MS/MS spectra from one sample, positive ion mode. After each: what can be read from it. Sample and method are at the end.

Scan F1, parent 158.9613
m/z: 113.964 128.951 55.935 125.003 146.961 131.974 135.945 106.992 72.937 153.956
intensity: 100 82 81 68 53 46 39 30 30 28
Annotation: Reads as inorganic or metal-containing ion. Estimated probability 0.80. Retention 8.5 min.

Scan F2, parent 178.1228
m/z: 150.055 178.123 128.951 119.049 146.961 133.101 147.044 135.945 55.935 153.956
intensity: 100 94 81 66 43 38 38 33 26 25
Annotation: Ion C11H16NO+, likely [M+H]+ of C11H15NO; structure open. Much of the strong signal is not assigned to this ion. Retention 8.5 min.

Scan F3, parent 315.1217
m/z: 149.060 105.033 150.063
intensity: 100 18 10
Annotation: Likely Diethylene glycol dibenzoate, O=C(OCCOCCOC(=O)c1ccccc1)c1ccccc1 (C18H18O5, [M+H]+). Estimated probability 0.84. Retention 8.5 min.
Fragment ions: m/z 105.033 C7H5O+ benzoyl; m/z 149.060 C9H9O2+
Candidates for C18H18O5 [M+H]+, with the chance of each: Diethylene glycol dibenzoate, O=C(OCCOCCOC(=O)c1ccccc1)c1ccccc1, p=84%; not listed, p=16%

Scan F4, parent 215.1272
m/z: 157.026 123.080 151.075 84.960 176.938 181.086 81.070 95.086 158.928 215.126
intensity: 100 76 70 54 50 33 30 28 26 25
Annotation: Tentative composition C11H19O4+. This ion alone may not settle the call. Estimated probability 0.74. Retention 8.5 min.
Fragment ions: m/z 81.070 C6H9+; m/z 95.086 C7H11+; m/z 151.075 C9H11O2+ (loss of C2H8O2); m/z 181.086 C10H13O3+ (loss of CH6O); m/z 215.126 C11H19O4+ precursor

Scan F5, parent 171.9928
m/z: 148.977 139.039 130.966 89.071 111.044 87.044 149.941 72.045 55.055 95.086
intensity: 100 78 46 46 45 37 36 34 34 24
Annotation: Likely iron adduct ion: FeC4H8N2O2+. A better scan would help confirm this. Estimated probability 0.92. Retention 8.5 min.

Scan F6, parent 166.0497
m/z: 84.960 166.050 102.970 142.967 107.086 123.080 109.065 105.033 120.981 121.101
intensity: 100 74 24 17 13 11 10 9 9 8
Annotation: Tentative composition C8H8NO3+. This spectrum alone may not be enough to confirm it. Much of the strong signal is not assigned to this ion. Retention 8.6 min.

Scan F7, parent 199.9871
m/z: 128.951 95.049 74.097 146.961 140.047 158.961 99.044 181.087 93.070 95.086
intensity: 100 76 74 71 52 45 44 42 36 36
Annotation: Likely iron adduct ion: FeC5H8N2O3+. Estimated probability 0.95. Retention 8.6 min.

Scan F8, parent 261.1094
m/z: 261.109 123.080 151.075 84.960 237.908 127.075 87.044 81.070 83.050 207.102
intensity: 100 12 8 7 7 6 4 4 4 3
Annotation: Ion C13H18NaO4+, likely [M+Na]+ of C13H18O4; structure open. Likely class: Benzene and substituted derivatives. This ion alone may not settle the call. Estimated probability 0.89. Retention 8.6 min.
Fragment ions: m/z 81.070 C6H9+; m/z 83.050 C5H7O+; m/z 87.044 C4H7O2+; m/z 127.075 C7H11O2+; m/z 151.075 C9H11O2+; m/z 207.102 C12H15O3+ (loss of CH3NaO); m/z 261.109 C13H18NaO4+ precursor

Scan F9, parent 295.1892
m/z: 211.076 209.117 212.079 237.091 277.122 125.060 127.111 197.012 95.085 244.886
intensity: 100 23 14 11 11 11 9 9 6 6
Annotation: Ion C17H27O4+, likely [M+H]+ of C17H26O4; structure open. Much of the strong signal is not assigned to this ion. Retention 8.6 min.

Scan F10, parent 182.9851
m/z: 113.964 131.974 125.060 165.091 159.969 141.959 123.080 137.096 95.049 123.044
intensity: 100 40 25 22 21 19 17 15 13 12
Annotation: Likely iron adduct ion: FeC5H7N2O2+. Estimated probability 0.93. Retention 8.6 min.

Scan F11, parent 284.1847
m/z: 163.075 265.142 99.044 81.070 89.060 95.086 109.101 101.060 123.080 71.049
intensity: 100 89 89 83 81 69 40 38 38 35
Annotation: Tentative composition C15H26NO4+. Estimated probability 0.79. Retention 8.6 min.
Fragment ions: m/z 71.049 C4H7O+; m/z 81.070 C6H9+; m/z 95.086 C7H11+; m/z 99.044 C5H7O2+; m/z 101.060 C5H9O2+; m/z 109.101 C8H13+

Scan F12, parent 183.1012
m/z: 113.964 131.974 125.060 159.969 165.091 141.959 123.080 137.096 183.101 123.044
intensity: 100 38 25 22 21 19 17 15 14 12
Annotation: Ion C10H15O3+, likely [M+H]+ of C10H14O3; structure open. Much of the strong signal is not assigned to this ion. Retention 8.6 min.

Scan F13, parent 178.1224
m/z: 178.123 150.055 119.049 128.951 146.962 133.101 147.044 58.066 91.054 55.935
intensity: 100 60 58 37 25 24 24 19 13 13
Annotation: Ion C11H16NO+, likely [M+H]+ of C11H15NO; structure open. Retention 8.7 min.

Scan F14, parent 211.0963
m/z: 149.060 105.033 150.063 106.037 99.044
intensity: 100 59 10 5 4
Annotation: [M+H]+ of C11H14O4; a weak lead is 2-(2-Hydroxyethoxy)ethyl benzoate, O=C(OCCOCCO)c1ccccc1 or something close to it. Likely class: Benzene and substituted derivatives. Estimated probability 0.52. Retention 8.7 min.
Fragment ions: m/z 99.044 C5H7O2+; m/z 105.033 C7H5O+; m/z 149.060 C9H9O2+ (loss of C2H6O2)
Candidates for C11H14O4 [M+H]+, with the chance of each: 2-(2-Hydroxyethoxy)ethyl benzoate, O=C(OCCOCCO)c1ccccc1, p=45%; not listed, p=55%

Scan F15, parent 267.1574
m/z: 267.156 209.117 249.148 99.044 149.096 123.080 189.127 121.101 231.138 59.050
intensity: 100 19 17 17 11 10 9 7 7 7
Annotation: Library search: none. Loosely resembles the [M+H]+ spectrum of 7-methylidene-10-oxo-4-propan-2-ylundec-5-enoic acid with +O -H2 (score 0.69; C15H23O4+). Formula candidates: C15H23O4+, score 0.89. If C15H23O4+: peaks explained: 249.148 C15H21O3+, 231.138 C15H19O2+, 209.117 C12H17O3+, 189.127 C13H17O+, 149.096 C10H13O+, 99.044 C5H7O2+, 59.050 C3H7O+. Neutral losses: H2O to 249.148. Retention 8.7 min.

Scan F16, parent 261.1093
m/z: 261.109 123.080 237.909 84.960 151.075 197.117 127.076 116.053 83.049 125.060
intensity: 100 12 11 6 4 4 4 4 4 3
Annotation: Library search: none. No confident formula. Retention 8.8 min.

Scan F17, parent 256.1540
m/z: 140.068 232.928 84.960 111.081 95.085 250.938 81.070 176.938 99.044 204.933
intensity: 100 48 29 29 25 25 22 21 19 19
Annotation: Tentative composition C13H22NO4+. This ion alone may not settle the call. Much of the strong signal is not assigned to this ion. Retention 8.8 min.

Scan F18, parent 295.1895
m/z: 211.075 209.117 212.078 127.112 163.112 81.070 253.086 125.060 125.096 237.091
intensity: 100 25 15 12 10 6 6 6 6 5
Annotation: Ion C17H27O4+, likely [M+H]+ of C17H26O4; structure open. Much of the strong signal is not assigned to this ion. Retention 8.8 min.

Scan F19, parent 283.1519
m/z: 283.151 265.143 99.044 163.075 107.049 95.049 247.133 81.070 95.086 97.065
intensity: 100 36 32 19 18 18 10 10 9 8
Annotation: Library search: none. Formula candidates: C15H23O5+, score 0.87. If C15H23O5+: peaks explained: 265.143 C15H21O4+, 247.133 C15H19O3+, 163.075 C10H11O2+, 107.049 C7H7O+, 99.044 C5H7O2+, 97.065 C6H9O+, 95.086 C7H11+, 95.049 C6H7O+, 81.070 C6H9+. Retention 8.8 min.

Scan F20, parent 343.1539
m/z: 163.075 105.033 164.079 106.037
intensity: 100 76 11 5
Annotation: [M+H]+ of C20H22O5; best candidate, uncertain: Di(propylene glycol) dibenzoate, CC(COCC(C)OC(=O)c1ccccc1)OC(=O)c1ccccc1. Likely class: Benzene and substituted derivatives. Estimated probability 0.61. Retention 8.8 min.
Fragment ions: m/z 105.033 C7H5O+; m/z 163.075 C10H11O2+
Candidates for C20H22O5 [M+H]+, with the chance of each: Di(propylene glycol) dibenzoate, CC(COCC(C)OC(=O)c1ccccc1)OC(=O)c1ccccc1, p=61%; 2-(2-benzoyloxypropoxy)propyl benzoate, CC(COC(=O)c1ccccc1)OCC(C)OC(=O)c1ccccc1, p=11%; 3-(3-benzoyloxypropoxy)propyl benzoate, O=C(OCCCOCCCOC(=O)c1ccccc1)c1ccccc1, p=10%; 2-(1-benzoyloxypropan-2-yloxy)propyl benzoate, CC(COC(=O)c1ccccc1)OC(C)COC(=O)c1ccccc1, p=9%; not listed, p=9%

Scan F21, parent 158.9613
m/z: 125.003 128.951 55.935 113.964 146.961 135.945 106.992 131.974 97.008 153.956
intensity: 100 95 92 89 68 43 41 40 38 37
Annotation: Reads as inorganic or metal-containing ion. Estimated probability 0.80. Retention 8.9 min.

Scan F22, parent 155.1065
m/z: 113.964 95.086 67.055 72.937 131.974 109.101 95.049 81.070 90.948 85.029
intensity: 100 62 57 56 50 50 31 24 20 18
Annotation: The ion is C9H15O2+. Estimated probability 1.00. Retention 8.9 min.
Fragment ions: m/z 67.055 C5H7+ (loss of C4H8O2); m/z 81.070 C6H9+ (loss of C3H6O2); m/z 85.029 C4H5O2+ (loss of C5H10); m/z 95.049 C6H7O+ (loss of C3H8O); m/z 95.086 C7H11+ (loss of C2H4O2); m/z 109.101 C8H13+ (loss of CH2O2)
Candidates, with the chance of each: 5-pentyl-3H-furan-2-one, CCCCCC1=CCC(=O)O1 as [M+H]+, p=5%; 4-oxononanoic acid, CCCCCC(=O)CCC(=O)O as [M+H-H2O]+, p=5%; not listed, p=90%

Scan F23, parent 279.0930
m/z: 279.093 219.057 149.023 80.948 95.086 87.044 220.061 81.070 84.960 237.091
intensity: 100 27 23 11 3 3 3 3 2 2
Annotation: The ion is C18H16OP+. Retention 8.9 min.

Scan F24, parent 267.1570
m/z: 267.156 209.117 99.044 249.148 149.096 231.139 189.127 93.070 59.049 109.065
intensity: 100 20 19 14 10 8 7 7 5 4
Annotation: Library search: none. Formula candidates: C15H23O4+, score 0.84. If C15H23O4+: main product ions: 249.148 C15H21O3+, 231.139 C15H19O2+, 209.117 C12H17O3+, 189.127 C13H17O+, 149.096 C10H13O+, 109.065 C7H9O+, 99.044 C5H7O2+, 93.070 C7H9+, 59.049 C3H7O+. Neutral losses: H2O to 249.148. Retention 8.9 min.

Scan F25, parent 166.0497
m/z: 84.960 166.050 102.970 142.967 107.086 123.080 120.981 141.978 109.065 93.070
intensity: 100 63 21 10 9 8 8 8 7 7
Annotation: Tentative composition C8H8NO3+. This spectrum alone may not be enough to confirm it. Much of the strong signal is not assigned to this ion. Retention 8.9 min.

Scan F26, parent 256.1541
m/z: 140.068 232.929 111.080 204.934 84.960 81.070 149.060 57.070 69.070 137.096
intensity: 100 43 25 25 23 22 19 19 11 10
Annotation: Tentative composition C13H22NO4+. This ion alone may not settle the call. Much of the strong signal is not assigned to this ion. Retention 8.9 min.

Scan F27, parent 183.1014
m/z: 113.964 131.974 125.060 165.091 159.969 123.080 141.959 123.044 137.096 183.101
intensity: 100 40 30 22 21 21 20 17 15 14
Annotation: Ion C10H15O3+, likely [M+H]+ of C10H14O3; structure open. Much of the strong signal is not assigned to this ion. Retention 9.0 min.

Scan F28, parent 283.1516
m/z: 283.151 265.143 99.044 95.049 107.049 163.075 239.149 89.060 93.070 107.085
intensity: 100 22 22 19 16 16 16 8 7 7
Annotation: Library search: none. Formula candidates: C15H23O5+, score 0.76. If C15H23O5+: main product ions: 265.143 C15H21O4+, 163.075 C10H11O2+, 107.085 C8H11+, 107.049 C7H7O+, 99.044 C5H7O2+, 95.049 C6H7O+, 93.070 C7H9+, 89.060 C4H9O2+. Retention 9.0 min.

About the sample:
Sample origin: Homo sapiens
Acquired on: Q Exactive
Extract: ethanol-water (9:1)
Time: day 8
Material: oral cavity swab
Method: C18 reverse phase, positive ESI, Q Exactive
Keywords: SEED, untargeted metabolomics, fecal
